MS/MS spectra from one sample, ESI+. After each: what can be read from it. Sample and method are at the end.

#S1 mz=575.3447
**big peaks (above 20% of base peak)** 97.101 [C7H13+],125.096 [C8H13O+],189.112 [C9H17O4+],227.127 [C12H19O4+],245.138 [C12H21O5+],369.227 [C20H33O6+],387.237 [C20H35O7+],415.232 [C21H35O8+]
**mid-size peaks (5-20%)** 55.055 [C4H7+],67.054 [C5H7+],83.085 [C6H11+],107.085 [C8H11+],143.107 [C8H15O2+],153.091 [C9H13O2+],171.101 [C9H15O3+],397.221 [C21H33O7+],539.321 [C29H47O9+ loss of 2 H2O],557.332 [C29H49O10+ loss of H2O]
Call: Ion formula probably C29H51O11+. Retention time: 5.7 min.

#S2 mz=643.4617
**big peaks (above 20% of base peak)** 57.070 [C4H9+],71.086 [C5H11+],85.101 [C6H13+],89.060 [C4H9O2+],133.086 [C6H13O3+]
**mid-size peaks (5-20%)** 73.065 [C4H9O+],87.044 [C4H7O2+],95.085 [C7H11+],107.085 [C8H11+],109.101 [C8H13+],117.091 [C6H13O2+],130.086,177.112 [C8H17O4+],213.185 [C13H25O2+]
**small peaks (below 5%)** 81.070 [C6H9+],83.085 [C6H11+],125.096 [C8H13O+],227.126
Call: [M+H]+ of C32H66O12; a weak lead is CCCCCCCCCCOCCOCCOCCOCCOCCOCCOCCOCCOCCOCCOCCO or something close to it. Likely class: Organooxygen compounds. Retention time: 6.6 min.
Chance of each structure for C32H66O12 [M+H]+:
- CCCCCCCCCCOCCOCCOCCOCCOCCOCCOCCOCCOCCOCCOCCO, p=35%
- CC(C)CCCCCCCOCCOCCOCCOCCOCCOCCOCCOCCOCCOCCOCCO, p=3%
- none of these, p=62%

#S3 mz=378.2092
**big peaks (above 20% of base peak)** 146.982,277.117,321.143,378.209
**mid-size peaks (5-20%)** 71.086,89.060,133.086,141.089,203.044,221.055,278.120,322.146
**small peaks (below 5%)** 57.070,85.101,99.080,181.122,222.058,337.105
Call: Ion formula probably C16H35NaO6P+. What was isolated is the M+1 isotope of that ion. Retention time: 6.6 min.

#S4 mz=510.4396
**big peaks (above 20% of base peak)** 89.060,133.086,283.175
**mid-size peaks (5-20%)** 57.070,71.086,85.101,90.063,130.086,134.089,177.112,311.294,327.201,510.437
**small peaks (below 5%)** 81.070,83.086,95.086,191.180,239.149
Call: Small ions: 133.086 C6H13O3+, 130.086 C6H12NO2+, 89.060 C4H9O2+, 85.101 C6H13+, 71.086 C5H11+, 57.070 C4H9+. No formula scored well. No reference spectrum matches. Retention time: 7.6 min.

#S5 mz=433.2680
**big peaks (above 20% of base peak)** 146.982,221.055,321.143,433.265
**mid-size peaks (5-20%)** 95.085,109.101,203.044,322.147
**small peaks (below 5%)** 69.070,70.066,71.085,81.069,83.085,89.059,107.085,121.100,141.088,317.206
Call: Small ions: 109.101 C8H13+, 95.085 C7H11+. Candidate ion formulas, none certain: C20H43NaO6P+ (80% of fragment height). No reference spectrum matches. Retention time: 7.9 min.

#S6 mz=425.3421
**big peaks (above 20% of base peak)** 57.070 [C4H9+],69.070 [C5H9+],71.086 [C5H11+],81.070 [C6H9+],85.101 [C6H13+],95.085 [C7H11+],239.179 [C18H23+],285.184 [C19H25O2+],379.335 [C28H43+ loss of CH2O2],425.341 [C29H45O2+ precursor]
**mid-size peaks (5-20%)** 83.085 [C6H11+],97.101 [C7H13+],107.085 [C8H11+],109.101 [C8H13+],133.101 [C10H13+],145.101 [C11H13+],185.132 [C14H17+],199.148 [C15H19+]
Call: Ion formula probably C29H45O2+. This scan alone may not settle the call. Retention time: 8.0 min.

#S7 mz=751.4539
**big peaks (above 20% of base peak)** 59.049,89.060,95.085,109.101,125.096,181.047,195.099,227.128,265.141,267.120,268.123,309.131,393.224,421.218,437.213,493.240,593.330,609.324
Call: Small ions: 125.096 C8H13O+, 109.101 C8H13+, 95.085 C7H11+, 89.060 C4H9O2+, 59.049 C3H7O+. No formula scored well. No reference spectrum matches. Retention time: 9.0 min.

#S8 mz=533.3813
**big peaks (above 20% of base peak)** 533.381 [C30H54NaO6+ precursor]
**mid-size peaks (5-20%)** 59.049 [C3H7O+],321.144
**small peaks (below 5%)** 57.070 [C4H9+],71.086 [C5H11+],81.070 [C6H9+],83.085 [C6H11+],85.101 [C6H13+],89.060,117.091 [C6H13O2+],133.086,146.981,195.099 [C9H16NaO3+],221.055,249.109 [C12H18NaO4+],251.126,277.141 [C14H22NaO4+],339.290 [C21H39O3+]
Call: Ion C30H54NaO6+, likely [M+Na]+ of C30H54O6; structure open. This scan alone may not settle the call. Retention time: 9.2 min.

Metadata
Source given for the study: built environment
Instrument: Q Exactive
Method: C18 positive ESI Q Exactive Plus
Extract: 50% ethanol
Setting: teaching building
Material: linoleum surface swab
Surface location: floor_by_exit
Data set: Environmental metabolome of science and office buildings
